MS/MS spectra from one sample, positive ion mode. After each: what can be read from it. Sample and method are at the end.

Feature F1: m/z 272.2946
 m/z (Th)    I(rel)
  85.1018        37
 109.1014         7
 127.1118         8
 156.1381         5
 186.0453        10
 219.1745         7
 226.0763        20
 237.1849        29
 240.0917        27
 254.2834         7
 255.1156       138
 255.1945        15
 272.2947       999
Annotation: Low-mass fragments fit 85.1018 C6H13+. Eluted at 602 s.

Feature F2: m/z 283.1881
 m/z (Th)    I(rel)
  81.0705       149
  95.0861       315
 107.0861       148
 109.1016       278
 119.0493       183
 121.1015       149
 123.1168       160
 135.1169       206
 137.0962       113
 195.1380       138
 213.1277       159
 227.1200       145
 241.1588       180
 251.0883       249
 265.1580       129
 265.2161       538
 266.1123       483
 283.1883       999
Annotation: Tentative composition C14H28NaO4+. This scan alone may not settle the call. Eluted at 603 s.

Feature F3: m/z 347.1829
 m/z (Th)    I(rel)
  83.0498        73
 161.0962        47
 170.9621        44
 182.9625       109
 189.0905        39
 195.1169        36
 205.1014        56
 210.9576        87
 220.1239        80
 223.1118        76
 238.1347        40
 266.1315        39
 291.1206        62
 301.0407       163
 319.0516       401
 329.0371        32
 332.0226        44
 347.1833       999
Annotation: Tentative composition C18H28NaO5+. This scan alone may not settle the call. Eluted at 604 s.

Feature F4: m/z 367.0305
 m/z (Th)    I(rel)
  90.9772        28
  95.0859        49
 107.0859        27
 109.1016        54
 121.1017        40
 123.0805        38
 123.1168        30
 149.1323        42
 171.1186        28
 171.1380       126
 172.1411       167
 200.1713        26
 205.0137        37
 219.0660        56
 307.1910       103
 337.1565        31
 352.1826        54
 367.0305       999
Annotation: Tentative composition C18H17BrNaO2+. This ion alone may not settle the call. Eluted at 605 s.

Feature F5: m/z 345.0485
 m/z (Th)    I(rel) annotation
  83.0863       258  C6H11+
  95.0862       220  C7H11+
  97.1017       184  C7H13+
 105.0706       144   C8H9+
 107.0863       266  C8H11+
 109.1023       217  C8H13+
 123.0808       153 C8H11O+
 161.0968       232 C11H13O+
 168.9657       208 C7H6Br+
 180.9646       187 C8H6Br+
 205.1027       158 C16H13+
 208.9617       192
 220.1261       286 C17H16+•
 223.1128       161 C16H15O+
 299.0441       507 C17H16Br+ (loss of CH2O2)
 310.2469       287
 317.0541       999 C17H18BrO+ (loss of CO)
 345.0498       901 C18H18BrO2+ precursor
Annotation: Tentative composition C18H18BrO2+. Eluted at 606 s.

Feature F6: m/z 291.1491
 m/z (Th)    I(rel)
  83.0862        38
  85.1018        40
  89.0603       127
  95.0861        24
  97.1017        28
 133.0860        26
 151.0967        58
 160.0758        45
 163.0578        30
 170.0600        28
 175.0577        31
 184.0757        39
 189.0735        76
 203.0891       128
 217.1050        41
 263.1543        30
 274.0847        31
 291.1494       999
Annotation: Neutral losses: CO to 263.1543. Low-mass fragments fit 160.0758 C10H10NO+, 97.1017 C7H13+, 95.0861 C7H11+, 89.0603 C4H9O2+, 85.1018 C6H13+, 83.0862 C6H11+. Eluted at 614 s.

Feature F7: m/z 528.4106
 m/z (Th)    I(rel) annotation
  85.1018       202  C6H13+
  87.0447        40 C4H7O2+
  89.0603       999 C4H9O2+
 117.0915        68 C6H13O2+
 133.0861       518 C6H13O3+
 177.1124       150 C8H17O4+
 229.2161        73 C14H29O2+
 273.2423        53 C16H33O3+
 371.2282        63 C16H35O9+
 511.3844       115 C26H55O9+ (loss of NH3)
Annotation: [M+NH4]+ of C26H54O9; a weak lead is CCCCCCCCCCOCCOCCOCCOCCOCCOCCOCCOCCO or something close to it. Class: Organooxygen compounds. Eluted at 617 s.
Ranked candidates for C26H54O9 [M+NH4]+: CCCCCCCCCCOCCOCCOCCOCCOCCOCCOCCOCCO (70%) | something else (30%)

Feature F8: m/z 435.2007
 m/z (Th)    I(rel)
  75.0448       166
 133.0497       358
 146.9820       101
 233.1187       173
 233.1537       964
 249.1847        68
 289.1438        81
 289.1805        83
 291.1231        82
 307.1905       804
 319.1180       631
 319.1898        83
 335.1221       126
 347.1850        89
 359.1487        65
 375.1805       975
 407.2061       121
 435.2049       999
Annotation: Neutral losses: CO to 407.2061, C2H4O2 to 375.1805. Low-mass fragments fit 133.0497 C5H9O4+. Eluted at 622 s.

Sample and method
MS platform: Q Exactive
This injection: method: positive mode; run type: blank
Title: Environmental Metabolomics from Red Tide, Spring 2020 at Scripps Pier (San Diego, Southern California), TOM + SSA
